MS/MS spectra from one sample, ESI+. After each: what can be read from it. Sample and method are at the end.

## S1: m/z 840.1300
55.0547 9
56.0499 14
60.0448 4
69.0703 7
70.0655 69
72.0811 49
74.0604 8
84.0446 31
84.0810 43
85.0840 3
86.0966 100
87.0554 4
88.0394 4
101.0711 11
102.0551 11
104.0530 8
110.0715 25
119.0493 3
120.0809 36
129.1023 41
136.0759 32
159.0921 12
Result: By mass alone: 159.0921 C10H11N2+, 136.0759 C8H10NO+, 129.1023 C6H13N2O+, 120.0809 C8H10N+, 102.0551 C4H8NO2+, 101.0711 C4H9N2O+, 86.0966 C5H12N+, 84.0810 C5H10N+, 84.0446 C4H6NO+, 74.0604 C3H8NO+, 72.0811 C4H10N+, 70.0655 C4H8N+, 69.0703 C5H9+, 56.0499 C3H6N+, 55.0547 C4H7+. Observed at 288 s.

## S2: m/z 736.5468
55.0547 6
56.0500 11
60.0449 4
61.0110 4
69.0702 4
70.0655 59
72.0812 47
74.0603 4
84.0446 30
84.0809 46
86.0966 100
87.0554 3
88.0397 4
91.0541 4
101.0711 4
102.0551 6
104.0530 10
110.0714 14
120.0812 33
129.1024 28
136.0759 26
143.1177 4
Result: By mass alone: 136.0759 C8H10NO+, 129.1024 C6H13N2O+, 120.0812 C8H10N+, 110.0714 C5H8N3+, 102.0551 C4H8NO2+, 86.0966 C5H12N+, 84.0809 C5H10N+, 84.0446 C4H6NO+, 72.0812 C4H10N+, 70.0655 C4H8N+, 56.0500 C3H6N+, 55.0547 C4H7+. Candidate ion formulas, none certain: C41H74N3O8+ 0.15. Observed at 292 s.

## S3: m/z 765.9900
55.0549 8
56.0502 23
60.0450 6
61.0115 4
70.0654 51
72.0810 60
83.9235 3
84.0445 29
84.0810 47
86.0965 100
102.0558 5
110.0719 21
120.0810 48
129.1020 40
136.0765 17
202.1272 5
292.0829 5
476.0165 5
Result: By mass alone: 136.0765 C8H10NO+, 120.0810 C8H10N+, 86.0965 C5H12N+, 84.0810 C5H10N+, 84.0445 C4H6NO+, 72.0810 C4H10N+, 70.0654 C4H8N+, 60.0450 C2H6NO+, 56.0502 C3H6N+, 55.0549 C4H7+. Observed at 309 s.

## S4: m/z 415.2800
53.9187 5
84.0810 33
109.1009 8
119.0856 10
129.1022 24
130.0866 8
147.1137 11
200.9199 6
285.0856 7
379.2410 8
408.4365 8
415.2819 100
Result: Candidate ion formulas, none certain: C21H39N2O6+ 0.52. The first would be C21H38N2O6 as [M+H]+. Assuming C21H39N2O6+: fragments: 147.1137 C6H15N2O2+, 130.0866 C6H12NO2+, 129.1022 C6H13N2O+, 119.0856 C9H11+, 109.1009 C8H13+, 84.0810 C5H10N+. Observed at 314 s.

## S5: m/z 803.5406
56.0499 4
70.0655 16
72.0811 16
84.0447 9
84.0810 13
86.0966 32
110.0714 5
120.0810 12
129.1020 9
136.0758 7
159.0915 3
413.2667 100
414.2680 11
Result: By mass alone: 136.0758 C8H10NO+, 120.0810 C8H10N+, 86.0966 C5H12N+, 84.0810 C5H10N+, 84.0447 C4H6NO+, 72.0811 C4H10N+, 70.0655 C4H8N+. Observed at 320 s.

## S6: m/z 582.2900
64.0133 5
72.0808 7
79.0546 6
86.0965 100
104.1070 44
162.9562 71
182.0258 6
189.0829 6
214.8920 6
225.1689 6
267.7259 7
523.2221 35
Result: By mass alone: 104.1070 C5H14NO+, 86.0965 C5H12N+, 79.0546 C6H7+, 72.0808 C4H10N+. Observed at 355 s.

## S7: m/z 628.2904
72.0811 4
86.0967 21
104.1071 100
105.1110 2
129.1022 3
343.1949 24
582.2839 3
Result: Candidate ion formulas, none certain: C37H42NO8+ 0.64. The first would be C37H41NO8 as [M+H]+. Assuming C37H42NO8+: main product ions: 104.1071 C5H14NO+, 86.0967 C5H12N+. Observed at 360 s.

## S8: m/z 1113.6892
53.9743 5
70.0655 12 C4H8N+
79.0234 4
86.0966 58 C5H12N+
94.0956 5
104.1070 46 C5H14NO+
110.0719 5
136.0758 6 C8H10NO+
146.9820 100 C2H5NaO4P+
184.0736 12
298.9094 6
363.2905 17
385.2727 7
463.9448 5
484.2797 7 C23H44NNaO6P+
509.2637 30
568.3370 28
739.9316 7
881.6426 7
Result: Ion formula probably C56H104N2NaO14P2+. Likely class: Glycerophospholipids. Confidence 0.67. Observed at 367 s.

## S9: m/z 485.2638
69.0702 5 C5H9+
81.0699 7 C6H9+
83.0857 7 C6H11+
95.0857 6 C7H11+
97.1014 6 C7H13+
105.0699 4
106.9617 4
109.1012 6 C8H13+
146.9819 100 C2H5NaO4P+
200.1690 4
218.2322 4
339.2897 22 C21H39O3+
485.2648 26 precursor
Result: Ion formula probably C23H43NaO7P+. Confidence 0.61. Observed at 375 s.
Ranked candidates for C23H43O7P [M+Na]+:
  CCCCCCCCC=CCCCCCCCC(=O)OCC(O)COP1(=O)OCCO1 (in silico) (0.13)
  something else (0.87)

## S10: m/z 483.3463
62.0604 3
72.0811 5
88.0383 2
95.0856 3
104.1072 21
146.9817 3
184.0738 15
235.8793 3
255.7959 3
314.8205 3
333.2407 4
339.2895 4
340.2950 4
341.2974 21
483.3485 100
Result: By mass alone: 104.1072 C5H14NO+, 95.0856 C7H11+, 72.0811 C4H10N+, 62.0604 C2H8NO+. Observed at 376 s.

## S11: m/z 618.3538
59.0496 5 C3H7O+
86.0965 31 C5H12N+
86.1149 6
104.1072 100 C5H14NO+
107.9928 6
146.9820 40 C2H5NaO4P+
230.9580 7
559.2767 26
Result: Likely the lipid LPC 24:6 (C32H54NO7P, [M+Na]+). Confidence 0.81. Observed at 382 s.

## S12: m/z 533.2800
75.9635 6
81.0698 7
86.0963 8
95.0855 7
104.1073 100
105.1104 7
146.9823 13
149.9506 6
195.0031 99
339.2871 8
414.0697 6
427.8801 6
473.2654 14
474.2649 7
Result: By mass alone: 104.1073 C5H14NO+, 95.0855 C7H11+, 86.0963 C5H12N+, 81.0698 C6H9+. Observed at 391 s.

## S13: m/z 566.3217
86.0965 61 C5H12N+
91.0542 5 C7H7+
95.0854 6 C7H11+
104.1071 100 C5H14NO+
146.9819 92 C2H5NaO4P+
203.8144 5
261.2082 5
383.2570 6
507.2495 60 C25H41NaO7P+
566.3201 6 precursor
Result: Likely the lipid LPC 20:4 (C28H50NO7P, [M+Na]+). Confidence 0.86. Observed at 396 s.

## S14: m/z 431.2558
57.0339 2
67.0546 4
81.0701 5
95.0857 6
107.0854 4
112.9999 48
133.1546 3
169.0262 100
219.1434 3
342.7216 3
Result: Candidate ion formulas, none certain: C22H40O6P+ 0.69; C24H40KO4+ 0.17; C27H36NaO3+ 0.13. The first would be C22H39O6P as [M+H]+. Assuming C22H40O6P+: peaks explained: 169.0262 C4H10O5P+, 112.9999 CH6O4P+, 95.0857 C7H11+, 81.0701 C6H9+, 67.0546 C5H7+. Observed at 398 s.

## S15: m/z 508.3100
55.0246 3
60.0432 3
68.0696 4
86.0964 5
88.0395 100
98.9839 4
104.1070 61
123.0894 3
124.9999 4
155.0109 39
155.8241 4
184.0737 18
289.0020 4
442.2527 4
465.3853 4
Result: By mass alone: 104.1070 C5H14NO+, 88.0395 C3H6NO2+. Candidate ion formulas, none certain: C22H47NNaO10+ 0.17. Observed at 403 s.

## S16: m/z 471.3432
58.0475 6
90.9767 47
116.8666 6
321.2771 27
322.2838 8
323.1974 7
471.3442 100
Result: Ion formula probably C28H48NaO4+. A better scan would help confirm this. Observed at 443 s.

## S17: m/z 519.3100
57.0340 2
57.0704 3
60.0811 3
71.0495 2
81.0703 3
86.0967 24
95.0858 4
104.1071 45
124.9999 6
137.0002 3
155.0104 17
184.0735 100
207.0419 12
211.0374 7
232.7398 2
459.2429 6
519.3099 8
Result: By mass alone: 104.1071 C5H14NO+, 86.0967 C5H12N+. Observed at 447 s.

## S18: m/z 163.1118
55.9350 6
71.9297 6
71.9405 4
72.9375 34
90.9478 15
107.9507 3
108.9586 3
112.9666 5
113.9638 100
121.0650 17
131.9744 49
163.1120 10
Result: Reads as inorganic or metal-containing ion. Confidence 0.80. Observed at 508 s.

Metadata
Sample origin: Mus musculus
Acquired on: Q Exactive
Sample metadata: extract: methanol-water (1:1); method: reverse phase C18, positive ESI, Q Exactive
Project: ABX 3D Mouse Plates 1-16
Accession: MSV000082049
